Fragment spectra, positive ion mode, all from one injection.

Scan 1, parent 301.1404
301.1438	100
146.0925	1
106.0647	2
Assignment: Ion formula C16H22NaO4+; adduct and structure open. This ion alone may not settle the call. Eluted at 3.3 min.

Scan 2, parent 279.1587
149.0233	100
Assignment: [M+H]+ of C16H22O4; a weak lead is Dibutyl phthalate, CCCCOC(=O)c1ccccc1C(=O)OCCCC or something close to it. Estimated probability 0.60. Eluted at 3.5 min.
Possible structures for C16H22O4 [M+H]+ (probability): Dibutyl phthalate, CCCCOC(=O)c1ccccc1C(=O)OCCCC 39%; Diisobutyl phthalate, CC(C)COC(=O)c1ccccc1C(=O)OCC(C)C 6%; Octyl hydrogen phthalate, CCCCCCCCOC(=O)c1ccccc1C(=O)O 5%; Butyl isobutyl phthalate, CCCCOC(=O)c1ccccc1C(=O)OCC(C)C 3%; something else 47%
Peaks: 149.0233 C8H5O3+ loss of C8H18O

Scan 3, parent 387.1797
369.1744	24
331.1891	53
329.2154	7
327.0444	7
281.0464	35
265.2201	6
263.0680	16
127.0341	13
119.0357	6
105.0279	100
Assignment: Best ion formula, uncertain: C22H27O6+. A better scan would help confirm this. Much of the strong signal is not assigned to this ion. Eluted at 3.7 min.

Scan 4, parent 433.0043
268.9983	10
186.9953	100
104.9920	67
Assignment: Reads as salt cluster ion (C10H15O10Na6+). Estimated probability 0.87. Eluted at 2.5 min.

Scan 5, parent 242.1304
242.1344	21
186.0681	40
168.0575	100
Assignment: Likely threo-Dihydrobupropion, CC(NC(C)(C)C)C(O)c1cccc(Cl)c1 (C13H20ClNO, [M+H]+). Estimated probability 0.78. Eluted at 3.3 min.
Possible structures for C13H20ClNO [M+H]+ (probability): threo-Dihydrobupropion, CC(NC(C)(C)C)C(O)c1cccc(Cl)c1 78%; something else 22%
Peaks: 168.0575 C9H11ClN+ loss of C4H10O; 186.0681 C9H13ClNO+ (*NC(C)C(O)c1cccc(Cl)c1)

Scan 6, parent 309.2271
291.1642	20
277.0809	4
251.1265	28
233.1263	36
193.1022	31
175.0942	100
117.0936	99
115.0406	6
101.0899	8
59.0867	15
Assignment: Best ion formula, uncertain: C15H33O6+. A better scan would help confirm this. Much of the strong signal is not assigned to this ion. Eluted at 3.0 min.

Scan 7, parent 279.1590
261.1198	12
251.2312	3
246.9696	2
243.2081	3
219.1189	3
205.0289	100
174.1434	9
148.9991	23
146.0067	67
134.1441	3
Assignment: Best ion formula, uncertain: C16H23O4+. A better scan would help confirm this. Much of the strong signal is not assigned to this ion. Eluted at 2.9 min.

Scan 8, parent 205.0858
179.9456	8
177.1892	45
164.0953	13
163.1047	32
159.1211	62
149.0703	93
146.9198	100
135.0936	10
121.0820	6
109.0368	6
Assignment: Best ion formula, uncertain: C12H13O3+. A better scan would help confirm this. Much of the strong signal is not assigned to this ion. Eluted at 0.2 min.

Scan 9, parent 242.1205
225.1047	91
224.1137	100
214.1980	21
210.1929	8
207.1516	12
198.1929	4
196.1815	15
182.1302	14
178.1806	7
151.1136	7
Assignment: Best ion formula, uncertain: C12H20NO2S+. A better scan would help confirm this. Eluted at 2.3 min.

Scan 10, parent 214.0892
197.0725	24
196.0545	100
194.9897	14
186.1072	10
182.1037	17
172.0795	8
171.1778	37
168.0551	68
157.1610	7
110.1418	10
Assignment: Best ion formula, uncertain: C10H16NO2S+. Much of the strong signal is not assigned to this ion. Eluted at 2.2 min.

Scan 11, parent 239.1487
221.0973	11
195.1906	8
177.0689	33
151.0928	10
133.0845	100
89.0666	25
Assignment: Ion formula C10H23O6+; adduct and structure open. A better scan would help confirm this. Eluted at 2.4 min.

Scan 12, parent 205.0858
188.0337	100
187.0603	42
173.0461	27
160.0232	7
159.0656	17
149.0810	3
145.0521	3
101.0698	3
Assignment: Best ion formula, uncertain: C12H13O3+. A better scan would help confirm this. Much of the strong signal is not assigned to this ion. Eluted at 2.2 min.

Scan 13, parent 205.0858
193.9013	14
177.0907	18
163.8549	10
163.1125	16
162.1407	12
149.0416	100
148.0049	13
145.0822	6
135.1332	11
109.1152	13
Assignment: Best ion formula, uncertain: C12H13O3+. A better scan would help confirm this. Much of the strong signal is not assigned to this ion. Eluted at 1.4 min.

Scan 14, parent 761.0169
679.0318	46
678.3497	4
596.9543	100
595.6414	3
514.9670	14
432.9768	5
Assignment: Reads as salt cluster ion (C18H27O18Na10+). A better scan would help confirm this. Estimated probability 0.84. Eluted at 2.8 min.

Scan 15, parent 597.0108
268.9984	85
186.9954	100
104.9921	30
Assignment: Reads as salt cluster ion (C14H21O14Na8+). Estimated probability 0.94. Eluted at 2.5 min.

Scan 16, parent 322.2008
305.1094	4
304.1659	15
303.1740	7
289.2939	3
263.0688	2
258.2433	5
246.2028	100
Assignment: Best ion formula, uncertain: C18H28NO4+. A better scan would help confirm this. Much of the strong signal is not assigned to this ion. Eluted at 3.3 min.

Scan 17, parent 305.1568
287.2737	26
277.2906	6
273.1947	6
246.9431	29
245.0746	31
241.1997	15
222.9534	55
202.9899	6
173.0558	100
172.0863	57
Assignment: Unknown. Eluted at 2.5 min.

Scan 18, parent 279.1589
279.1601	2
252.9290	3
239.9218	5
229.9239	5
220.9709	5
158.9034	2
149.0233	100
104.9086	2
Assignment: Ion C16H23O4+, likely [M+H]+ of C16H22O4; structure open. A better scan would help confirm this. Estimated probability 0.81. Eluted at 2.1 min.
Possible structures for C16H22O4 [M+H]+ (probability): Dibutyl phthalate, CCCCOC(=O)c1ccccc1C(=O)OCCCC 27%; Diisobutyl phthalate, CC(C)COC(=O)c1ccccc1C(=O)OCC(C)C 7%; Octyl hydrogen phthalate, CCCCCCCCOC(=O)c1ccccc1C(=O)O 6%; something else 60%
Peaks: 149.0233 C8H5O3+ loss of C8H18O; 279.1601 C16H23O4+ precursor

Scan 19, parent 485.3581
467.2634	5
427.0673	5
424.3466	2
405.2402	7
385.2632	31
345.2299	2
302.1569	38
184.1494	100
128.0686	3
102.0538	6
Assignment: Best ion formula, uncertain: C26H49N2O6+. A better scan would help confirm this. Much of the strong signal is not assigned to this ion. Eluted at 3.4 min.

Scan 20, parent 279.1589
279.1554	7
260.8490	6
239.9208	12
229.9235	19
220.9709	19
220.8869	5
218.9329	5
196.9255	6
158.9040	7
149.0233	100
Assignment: Ion C16H23O4+, likely [M+H]+ of C16H22O4; structure open. Likely class: Benzene and substituted derivatives. A better scan would help confirm this. Estimated probability 0.84. Eluted at 0.9 min.
Peaks: 149.0233 C8H5O3+ loss of C8H18O

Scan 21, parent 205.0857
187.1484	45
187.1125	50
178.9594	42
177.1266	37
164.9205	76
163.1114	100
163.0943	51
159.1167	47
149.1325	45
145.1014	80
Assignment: Ion formula C12H13O3+; adduct and structure open. A better scan would help confirm this. Eluted at 3.3 min.

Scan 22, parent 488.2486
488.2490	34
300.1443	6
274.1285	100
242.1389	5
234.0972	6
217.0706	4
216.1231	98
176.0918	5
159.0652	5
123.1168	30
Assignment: Best ion formula, uncertain: C23H38NO10+. Estimated probability 0.69. Eluted at 3.6 min.
Peaks: 123.1168 C9H15+; 159.0652 C7H11O4+; 176.0918 C7H14NO4+; 216.1231 C10H18NO4+; 217.0706 C9H13O6+; 234.0972 C9H16NO6+; 242.1389 C12H20NO4+; 274.1285 C12H20NO6+; 300.1443 C14H22NO6+ loss of C9H16O4; 488.2490 C23H38NO10+ precursor

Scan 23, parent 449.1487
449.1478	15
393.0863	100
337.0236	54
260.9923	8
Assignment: Losses from the precursor: C4H8 to 393.0863. Candidate ion formulas, none certain: C19H31O8P2+ (95% of fragment height). Eluted at 2.9 min.

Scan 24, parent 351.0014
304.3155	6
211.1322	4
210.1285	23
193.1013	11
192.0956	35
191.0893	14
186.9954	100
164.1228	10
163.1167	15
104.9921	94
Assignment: Reads as salt cluster ion (C8H12O8Na5+). Estimated probability 0.97. Eluted at 2.8 min.

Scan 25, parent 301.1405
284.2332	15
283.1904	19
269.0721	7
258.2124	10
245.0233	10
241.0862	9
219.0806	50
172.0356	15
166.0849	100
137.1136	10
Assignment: Best ion formula, uncertain: C16H22NaO4+. A better scan would help confirm this. Eluted at 2.5 min.

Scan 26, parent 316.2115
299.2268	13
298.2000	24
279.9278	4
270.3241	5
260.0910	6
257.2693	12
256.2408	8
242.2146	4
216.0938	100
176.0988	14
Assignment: Ion formula C16H30NO5+; adduct and structure open. A better scan would help confirm this. Much of the strong signal is not assigned to this ion. Eluted at 3.2 min.

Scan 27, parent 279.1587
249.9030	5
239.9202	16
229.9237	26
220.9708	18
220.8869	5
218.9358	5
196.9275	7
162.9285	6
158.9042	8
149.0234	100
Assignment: Ion C16H23O4+, likely [M+H]+ of C16H22O4; structure open. A better scan would help confirm this. Estimated probability 0.80. Eluted at 0.2 min.
Peaks: 149.0234 C8H5O3+ loss of C8H18O

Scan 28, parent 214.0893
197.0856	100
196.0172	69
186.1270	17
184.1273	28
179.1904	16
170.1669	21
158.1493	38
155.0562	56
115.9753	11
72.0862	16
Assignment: Not annotated. Eluted at 1.0 min.

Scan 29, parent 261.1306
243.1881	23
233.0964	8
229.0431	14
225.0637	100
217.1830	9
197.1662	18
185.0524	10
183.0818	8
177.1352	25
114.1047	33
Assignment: Ion formula C10H22NaO6+; adduct and structure open. This ion alone may not settle the call. Much of the strong signal is not assigned to this ion. Eluted at 2.4 min.

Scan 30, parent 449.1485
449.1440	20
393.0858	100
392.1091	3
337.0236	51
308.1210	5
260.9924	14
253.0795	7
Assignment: Losses from the precursor: C4H8 to 393.0858. Candidate ion formulas, none certain: C20H25N4O6S+ (91% of fragment height). The first would be C20H24N4O6S as [M+H]+. Assuming C20H25N4O6S+: main product ions: 393.0858 C16H17N4O6S+, 337.0236 C12H9N4O6S+, 308.1210 C18H18N3S+, 260.9924 C6H5N4O6S+, 253.0795 C15H13N2S+. Eluted at 3.6 min.

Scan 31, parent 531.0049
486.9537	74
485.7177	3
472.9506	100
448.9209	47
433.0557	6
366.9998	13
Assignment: Reads as inorganic or metal-containing ion. Estimated probability 0.65. Eluted at 2.7 min.

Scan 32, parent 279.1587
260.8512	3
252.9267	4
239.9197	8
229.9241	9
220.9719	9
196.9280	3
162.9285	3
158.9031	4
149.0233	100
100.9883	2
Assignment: Ion C16H23O4+, likely [M+H]+ of C16H22O4; structure open. A better scan would help confirm this. Estimated probability 0.84. Eluted at 1.5 min.
Peaks: 149.0233 C8H5O3+ loss of C8H18O

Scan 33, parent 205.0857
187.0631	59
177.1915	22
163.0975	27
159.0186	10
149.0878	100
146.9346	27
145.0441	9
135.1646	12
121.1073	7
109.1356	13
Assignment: Best ion formula, uncertain: C12H13O3+. A better scan would help confirm this. Much of the strong signal is not assigned to this ion. Eluted at 0.8 min.

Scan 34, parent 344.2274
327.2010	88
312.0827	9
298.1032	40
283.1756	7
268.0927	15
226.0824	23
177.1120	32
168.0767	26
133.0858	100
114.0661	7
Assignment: Likely heptaethylene glycol, OCCOCCOCCOCCOCCOCCOCCO (C14H30O8, [M+NH4]+). A better scan would help confirm this. Estimated probability 0.81. Eluted at 2.4 min.
Possible structures for C14H30O8 [M+NH4]+ (probability): heptaethylene glycol, OCCOCCOCCOCCOCCOCCOCCO 81%; something else 19%
Peaks: 133.0858 C6H13O3+ (*CCOCCOCCO); 177.1120 C8H17O4+ (*CCOCCOCCOCCO); 283.1756 C12H27O7+ (*OCCOCCOCCOCCOCCOCCO); 327.2010 C14H31O8+ loss of NH3

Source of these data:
Acquired on: LTQ Velos ETD
Method: lipidomics LC-MS/MS positive mode
Run type: pooled QC
Project: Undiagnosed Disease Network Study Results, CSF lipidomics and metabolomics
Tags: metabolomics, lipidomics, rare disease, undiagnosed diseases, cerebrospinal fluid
